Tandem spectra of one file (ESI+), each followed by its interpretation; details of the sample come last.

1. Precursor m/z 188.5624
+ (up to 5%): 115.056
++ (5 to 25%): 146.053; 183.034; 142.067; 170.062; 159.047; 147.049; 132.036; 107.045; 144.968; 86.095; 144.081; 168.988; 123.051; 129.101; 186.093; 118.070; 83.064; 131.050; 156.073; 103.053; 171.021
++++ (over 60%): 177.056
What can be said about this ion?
No formula scored well. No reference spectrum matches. RT = 1.5 min

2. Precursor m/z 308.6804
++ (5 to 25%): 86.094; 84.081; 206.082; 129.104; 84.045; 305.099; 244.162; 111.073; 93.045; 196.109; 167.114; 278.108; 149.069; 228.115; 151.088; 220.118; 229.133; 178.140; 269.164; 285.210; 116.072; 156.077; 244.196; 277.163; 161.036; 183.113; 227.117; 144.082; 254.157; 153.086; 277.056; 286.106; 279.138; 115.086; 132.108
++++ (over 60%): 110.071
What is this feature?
Fragments with one fitting formula: 84.081 C5H10N+, 84.045 C4H6NO+. Commonly read as 84.081 (lysine or pipecolate immonium), though other structures fit. No formula scored well. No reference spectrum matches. RT = 1.8 min

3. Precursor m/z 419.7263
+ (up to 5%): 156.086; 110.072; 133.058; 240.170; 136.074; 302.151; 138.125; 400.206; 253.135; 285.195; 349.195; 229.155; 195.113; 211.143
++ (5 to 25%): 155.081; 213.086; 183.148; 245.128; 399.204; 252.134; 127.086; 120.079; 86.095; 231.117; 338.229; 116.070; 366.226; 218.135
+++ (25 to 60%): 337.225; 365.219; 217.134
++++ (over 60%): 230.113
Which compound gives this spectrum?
Fragments with one fitting formula: 116.070 C5H10NO2+, 86.095 C5H12N+. No formula scored well. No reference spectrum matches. RT = 2.6 min

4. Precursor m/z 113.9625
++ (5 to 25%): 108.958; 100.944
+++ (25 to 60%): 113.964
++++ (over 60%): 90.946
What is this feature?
Reads as inorganic or metal-containing ion. This scan alone may not settle the call. Estimated probability 0.73. RT = 3.8 min

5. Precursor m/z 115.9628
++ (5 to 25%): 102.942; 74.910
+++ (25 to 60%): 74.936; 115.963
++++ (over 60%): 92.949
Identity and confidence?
Reads as inorganic or metal-containing ion. Estimated probability 0.80. RT = 12.0 min

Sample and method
Sample origin: Escherichia coli
MS platform: maXis 4G
Study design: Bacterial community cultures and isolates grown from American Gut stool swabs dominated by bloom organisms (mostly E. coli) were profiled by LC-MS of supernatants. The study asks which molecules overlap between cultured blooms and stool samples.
Extract: solid-phase extraction, methanol eluate
Medium: tryptic soy broth
Material: culture supernatant
Title: AMG Bloom Attack
